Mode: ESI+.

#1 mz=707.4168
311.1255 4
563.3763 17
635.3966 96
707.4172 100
C33H64NaO14+; most likely C33H64O14 as [M+Na]+. No structure assigned. Likely class: Carboxylic acids and derivatives. This ion alone may not settle the call. Observed at 1113 s.

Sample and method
MS platform: Q Exactive HF
Preparation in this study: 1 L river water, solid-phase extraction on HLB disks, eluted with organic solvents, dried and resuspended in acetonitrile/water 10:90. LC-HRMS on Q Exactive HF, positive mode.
Sample: method: LC-HRMS Q Exactive HF, positive mode; extract: solid-phase extraction (HLB disk), acetonitrile/water 10:90; material: river surface water; setting: river, Luxembourg monitoring
Dataset: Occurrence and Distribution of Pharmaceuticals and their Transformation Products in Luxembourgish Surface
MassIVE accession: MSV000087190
